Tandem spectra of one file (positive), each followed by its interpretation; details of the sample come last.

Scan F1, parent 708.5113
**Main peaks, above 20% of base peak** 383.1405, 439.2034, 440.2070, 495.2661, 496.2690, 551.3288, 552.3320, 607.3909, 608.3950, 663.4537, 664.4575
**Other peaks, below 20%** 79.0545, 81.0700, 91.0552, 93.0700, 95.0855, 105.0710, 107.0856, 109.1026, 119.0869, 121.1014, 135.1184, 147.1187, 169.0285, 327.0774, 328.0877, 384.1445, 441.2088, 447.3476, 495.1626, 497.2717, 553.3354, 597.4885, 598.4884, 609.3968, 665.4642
Candidate ion formulas, none certain: C37H76NO7P2+ (score 0.22, explains 91%). Mass differences fit C2H7N to 663.4537. Small ions: 95.0855 C7H11+, 93.0700 C7H9+, 81.0700 C6H9+. RT = 358 s

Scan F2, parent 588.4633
**Main peaks, above 20% of base peak** 81.0701 [C6H9+], 93.0699 [C7H9+], 95.0856 [C7H11+], 105.0700 [C8H9+], 107.0856 [C8H11+], 109.1012 [C8H13+], 119.0856 [C9H11+], 121.1012 [C9H13+], 133.1012 [C10H13+], 147.1169 [C11H15+], 261.2211 [C18H29O+], 275.2003 [C18H27O2+], 293.2109 [C18H29O3+]
**Other peaks, below 20%** 79.0545 [C6H7+], 83.0858 [C6H11+], 91.0543 [C7H7+], 95.0492 [C6H7O+], 109.0649 [C7H9O+], 123.1169 [C9H15+], 131.0857 [C10H11+], 135.1169 [C10H15+], 137.0978, 139.1135, 145.1014 [C11H13+], 149.0964 [C10H13O+], 149.1328 [C11H17+], 159.1170 [C12H15+], 161.1332 [C12H17+], 163.1117 [C11H15O+], 165.1278 [C11H17O+], 173.1326 [C13H17+], 257.1896 [C18H25O+], 276.2037, 294.2139, 447.3477 [C28H47O4+], 553.4266 [C36H57O4+ (loss of H2O + NH3)]
Best ion formula, uncertain: C36H62NO5+. RT = 362 s

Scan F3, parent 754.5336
**Main peaks, above 20% of base peak** 79.0546 [C6H7+], 81.0701 [C6H9+], 93.0700 [C7H9+], 95.0857 [C7H11+], 109.1025, 113.0003 [CH6O4P+], 121.1013 [C9H13+], 169.0262 [C4H10O5P+], 184.0736 [C5H15NO4P+], 306.2790 [C20H36NO+], 331.2630 [C22H35O2+], 597.4879, 598.4922 [C39H66O4+•], 599.5033 [C39H67O4+], 600.5089
**Other peaks, below 20%** 83.0864 [C6H11+], 91.0550 [C7H7+], 97.1019 [C7H13+], 102.0685, 105.0709 [C8H9+], 107.0868, 117.0924, 119.0866 [C9H11+], 123.1183, 124.0820, 133.1027, 135.1185, 147.1186, 175.1501, 263.2396, 334.1701, 337.2793, 362.1647, 380.1770, 387.2944, 447.3539
C42H77NO8P+; most likely C42H76NO8P as [M+H]+. No structure assigned. Class: Glycerophospholipids. RT = 357 s.
Chance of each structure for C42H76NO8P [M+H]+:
30% CCCCCC=CCC=CCCCCCCCC(=O)OCC(COP(=O)(O)OCCNC)OC(=O)CCCCCCCC=CCC=CCCCCC
3% CCCCCC=CCC=CCCCCCCCC(=O)OCC(COP(=O)(OC)OCCN)OC(=O)CCCCCCCC=CCC=CCCCCC (in silico)
67% something else

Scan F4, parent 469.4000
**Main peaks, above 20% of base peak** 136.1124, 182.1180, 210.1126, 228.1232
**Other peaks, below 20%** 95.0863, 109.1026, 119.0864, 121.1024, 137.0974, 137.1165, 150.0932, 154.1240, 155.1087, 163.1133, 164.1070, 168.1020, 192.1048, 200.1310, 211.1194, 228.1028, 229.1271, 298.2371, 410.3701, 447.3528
Candidate ion formulas, none certain: C27H53N2O4+ (score 0.38, explains 65%). Small ions: 136.1124 C9H14N+. RT = 359 s

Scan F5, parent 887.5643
**Main peaks, above 20% of base peak** 459.2173, 473.2339, 474.2380, 487.2502, 515.2443, 533.2545 [C33H33N4O3+], 575.2659 [C35H35N4O4+], 576.2696, 591.2599 [C35H35N4O5+], 592.2654 [C35H36N4O5+•], 593.2758 [C35H37N4O5+], 608.2590, 609.2688 [C35H37N4O6+]
**Other peaks, below 20%** 460.2225 [C27H30N3O4+], 461.2353, 488.2542, 492.2618, 503.2425, 516.2497, 519.2500, 520.2529, 531.2391 [C33H31N4O3+], 532.2444 [C30H34N3O6+], 534.2579 [C30H36N3O6+], 547.2770 [C32H39N2O6+], 548.2549 [C34H34N3O4+], 549.2452, 550.2621 [C35H36NO5+], 559.2462 [C37H35O5+], 577.2744, 594.2798, 607.2586 [C35H35N4O6+], 610.2759 [C35H38N4O6+•], 870.5627 [C55H74N4O5+•], 871.5859, 887.5673 [precursor]
Best ion formula, uncertain: C55H75N4O6+. RT = 357 s

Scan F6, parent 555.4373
**Main peaks, above 20% of base peak** 236.1282 [C13H18NO3+], 254.1387 [C13H20NO4+]
**Other peaks, below 20%** 107.0492 [C7H7O+], 124.1121, 162.1278 [C11H16N+], 163.1118 [C11H15O+], 180.1386, 181.1224 [C11H17O2+], 190.1227 [C12H16NO+], 191.1259, 208.1334 [C12H18NO2+], 209.1368, 218.1178 [C13H16NO2+], 237.1316, 255.1420, 447.3468
Best ion formula, uncertain: C31H59N2O6+. RT = 355 s

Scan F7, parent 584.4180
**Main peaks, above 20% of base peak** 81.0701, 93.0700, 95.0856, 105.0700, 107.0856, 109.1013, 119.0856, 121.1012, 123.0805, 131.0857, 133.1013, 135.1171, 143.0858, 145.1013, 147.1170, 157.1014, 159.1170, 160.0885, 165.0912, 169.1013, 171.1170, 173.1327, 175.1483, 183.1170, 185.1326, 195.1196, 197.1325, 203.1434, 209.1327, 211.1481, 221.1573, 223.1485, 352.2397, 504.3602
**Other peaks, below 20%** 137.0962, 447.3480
Candidate ion formulas, none certain: C32H58NO8+ (score 0.37, explains 90%). Small ions: 173.1327 C13H17+, 171.1170 C13H15+, 169.1013 C13H13+, 159.1170 C12H15+, 157.1014 C12H13+, 147.1170 C11H15+, 145.1013 C11H13+, 143.0858 C11H11+, 135.1171 C10H15+, 133.1013 C10H13+, 131.0857 C10H11+, 121.1012 C9H13+, 119.0856 C9H11+, 109.1013 C8H13+, 107.0856 C8H11+, 105.0700 C8H9+, 95.0856 C7H11+, 93.0700 C7H9+, 81.0701 C6H9+. RT = 356 s

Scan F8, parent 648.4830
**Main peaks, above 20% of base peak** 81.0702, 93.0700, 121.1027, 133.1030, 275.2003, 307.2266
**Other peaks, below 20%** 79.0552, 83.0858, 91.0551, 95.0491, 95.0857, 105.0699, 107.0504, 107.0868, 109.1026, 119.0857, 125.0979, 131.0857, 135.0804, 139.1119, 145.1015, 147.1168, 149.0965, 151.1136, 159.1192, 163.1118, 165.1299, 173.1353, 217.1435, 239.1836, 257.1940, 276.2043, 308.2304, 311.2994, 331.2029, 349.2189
Small ions: 149.0965 C10H13O+, 147.1168 C11H15+, 145.1015 C11H13+, 131.0857 C10H11+, 119.0857 C9H11+, 105.0699 C8H9+, 95.0857 C7H11+, 93.0700 C7H9+, 91.0551 C7H7+, 83.0858 C6H11+, 81.0702 C6H9+, 79.0552 C6H7+. RT = 357 s

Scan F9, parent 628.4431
**Main peaks, above 20% of base peak** 154.0864 [C8H12NO2+], 182.0811 [C9H12NO3+], 200.0921 [C9H14NO4+], 238.1072 [C12H16NO4+], 238.1437 [C13H20NO3+], 284.1490 [C14H22NO5+], 396.2733 [C22H38NO5+], 456.2957 [C24H42NO7+], 568.4208 [C32H58NO7+ (loss of C2H4O2)], 569.4247
**Other peaks, below 20%** 75.0448 [C3H7O2+], 81.0708 [C6H9+], 89.0608, 93.0708 [C7H9+], 95.0862 [C7H11+], 98.0610 [C5H8NO+], 105.0706 [C8H9+], 109.1022 [C8H13+], 119.0869, 121.1026, 133.1028, 137.0609, 145.1027, 147.1183, 157.1027, 183.0677 [C12H9NO+•], 197.1349, 211.0616 [C10H11O5+], 228.0908, 266.1435, 285.1572 [C14H23NO5+•], 298.1681, 326.1653 [C24H22O+•], 344.1765, 397.2841 [C22H39NO5+•], 457.3093
Best ion formula, uncertain: C34H62NO9+. RT = 357 s

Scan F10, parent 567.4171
**Main peaks, above 20% of base peak** 81.0700 [C6H9+], 93.0700 [C7H9+], 95.0856 [C7H11+], 105.0700 [C8H9+], 107.0856 [C8H11+], 109.1013 [C8H13+], 119.0856 [C9H11+], 121.1013 [C9H13+], 123.0806 [C8H11O+], 131.0856 [C10H11+], 133.1012 [C10H13+], 135.1170 [C10H15+], 143.0856 [C11H11+], 145.1013 [C11H13+], 147.1171 [C11H15+], 157.1013 [C12H13+], 159.1170 [C12H15+], 169.1013 [C13H13+], 171.1168 [C13H15+], 173.1326 [C13H17+], 175.1483 [C13H19+], 183.1169 [C14H15+], 185.1327 [C14H17+], 187.1482 [C14H19+], 195.1169 [C15H15+], 197.1326 [C15H17+], 209.1326 [C16H17+], 211.1481 [C16H19+], 223.1489 [C17H19+], 338.2600 [C24H34O+•]
**Other peaks, below 20%** 91.0543 [C7H7+], 95.0493 [C6H7O+], 161.1329 [C12H17+], 199.1482 [C15H19+], 221.1572, 447.3458
C40H55O2+; most likely C40H54O2 as [M+H]+. No structure assigned. Class: Prenol lipids. RT = 357 s

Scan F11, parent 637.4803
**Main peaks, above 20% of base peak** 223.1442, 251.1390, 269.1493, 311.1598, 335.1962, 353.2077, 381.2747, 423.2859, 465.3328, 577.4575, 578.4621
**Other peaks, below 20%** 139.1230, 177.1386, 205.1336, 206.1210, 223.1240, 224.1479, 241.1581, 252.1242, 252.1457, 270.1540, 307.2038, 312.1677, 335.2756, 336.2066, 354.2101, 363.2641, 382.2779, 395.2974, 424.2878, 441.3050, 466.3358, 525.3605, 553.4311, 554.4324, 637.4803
Candidate ion formulas, none certain: C36H65N2O7+ (score 0.22, explains 93%). Mass differences fit C2H4O2 to 577.4575. Small ions: 139.1230 C8H15N2+. RT = 363 s

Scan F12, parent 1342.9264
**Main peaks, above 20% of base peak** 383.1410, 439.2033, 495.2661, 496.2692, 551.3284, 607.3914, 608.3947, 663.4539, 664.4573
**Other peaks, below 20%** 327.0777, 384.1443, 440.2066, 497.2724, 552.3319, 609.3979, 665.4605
Best ion formula, uncertain: C84H130NO8P2+. Another ion of the same compound would help confirm this. Some main peaks are unassigned, so the spectrum may be mixed. RT = 354 s

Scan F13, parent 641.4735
**Main peaks, above 20% of base peak** 216.1387 [C14H18NO+], 234.1489 [C14H20NO2+], 262.1436 [C15H20NO3+], 280.1541 [C15H22NO4+], 298.1644 [C15H24NO5+]
**Other peaks, below 20%** 107.0867, 133.0664, 161.0622, 171.1193, 174.1277 [C12H16N+], 188.1437 [C13H18N+], 189.1279 [C13H17O+], 190.1592 [C13H20N+], 207.1382 [C13H19O2+], 208.1450, 217.1252, 217.1445, 218.1547, 235.1362 [C17H17N+•], 235.1551, 236.1368, 244.1331 [C15H18NO2+], 245.1402, 253.1436 [C14H21O4+], 263.1480, 280.1253, 281.1395 [C15H21O5+], 281.1641 [C18H21N2O+], 298.1322, 299.1685, 322.1651 [C17H24NO5+], 340.1760 [C17H26NO6+], 410.2907 [C23H40NO5+], 411.2939, 447.3568, 477.3188 [C23H45N2O8+]
Best ion formula, uncertain: C35H65N2O8+. RT = 355 s

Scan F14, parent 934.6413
**Main peaks, above 20% of base peak** 163.1118 [C11H15O+], 219.1745 [C15H23O+ from *Cc1cc(C(C)(C)C)c(O)c(C(C)(C)C)c1], 415.1753 [C23H27O7+], 416.1786, 471.2377 [C27H35O7+], 472.2409, 527.3002 [C31H43O7+], 528.3036, 563.2278
**Other peaks, below 20%** 83.0493 [C5H7O+], 107.0491 [C7H7O+ hydroxybenzyl], 149.0598 [C9H9O2+], 159.0805 [C11H11O+], 164.1151, 205.1225 [C13H17O2+], 220.1779, 267.1225 [C14H19O5+], 309.1324, 365.1958 [C20H29O6+], 529.3071, 564.2312, 581.2383 [C32H37O10+], 582.2422, 583.3629 [C35H51O7+], 584.3668, 619.2900, 620.2941, 637.3005 [C36H45O10+], 638.3039, 639.4252 [C39H59O7+], 675.3530, 676.3574, 693.3640 [C40H53O10+], 694.3665, 731.4153, 732.4189
[M+NH4]+ of C56H84O10, probably CC(C)(C)c1cc(CCC(=O)OCC(CO)(COC(=O)CCc2cc(C(C)(C)C)c(O)c(C(C)(C)C)c2)COC(=O)CCc2cc(C(C)(C)C)c(O)c(C(C)(C)C)c2)cc(C(C)(C)C)c1O. RT = 361 s.
Chance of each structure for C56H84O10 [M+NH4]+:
75% CC(C)(C)c1cc(CCC(=O)OCC(CO)(COC(=O)CCc2cc(C(C)(C)C)c(O)c(C(C)(C)C)c2)COC(=O)CCc2cc(C(C)(C)C)c(O)c(C(C)(C)C)c2)cc(C(C)(C)C)c1O
25% something else

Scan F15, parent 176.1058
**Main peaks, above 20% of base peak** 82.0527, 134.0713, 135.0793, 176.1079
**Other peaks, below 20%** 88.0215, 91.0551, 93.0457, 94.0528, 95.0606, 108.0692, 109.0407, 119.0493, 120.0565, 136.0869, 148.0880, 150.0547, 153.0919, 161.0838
Best ion formula, uncertain: C11H14NO+. This scan alone may not settle the call. RT = 361 s

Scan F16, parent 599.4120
**Main peaks, above 20% of base peak** 79.0544 [C6H7+], 81.0701 [C6H9+], 93.0710 [C7H9+], 95.0856 [C7H11+], 105.0700 [C8H9+], 107.0856 [C8H11+], 109.1012 [C8H13+], 119.0856 [C9H11+], 121.1013 [C9H13+], 123.1170 [C9H15+], 133.1029, 145.1013 [C11H13+], 165.0935, 221.1574
**Other peaks, below 20%** 83.0857 [C6H11+], 91.0542 [C7H7+], 97.0650 [C6H9O+], 97.1012 [C7H13+], 123.0807 [C8H11O+], 131.0861 [C10H11+], 135.1169 [C10H15+], 147.1169 [C11H15+], 157.1013 [C12H13+], 159.1173 [C12H15+], 161.1325 [C12H17+], 163.1118 [C11H15O+], 167.1090, 169.1012 [C13H13+], 171.1169 [C13H15+], 175.1484 [C13H19+], 181.1225 [C11H17O2+], 203.1464, 233.1542 [C15H21O2+], 263.2369 [C18H31O+], 447.3560, 599.4181
Best ion formula, uncertain: C40H55O4+. RT = 356 s

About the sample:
Organism: Zea mays
Instrument: Q-Exactive
Preparation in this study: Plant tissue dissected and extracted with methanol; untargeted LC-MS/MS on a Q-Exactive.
Treatment: untreated control
Material: corn plant tissue
Extract: methanol
Title: Corn-Bacillus Interaction V
Accession: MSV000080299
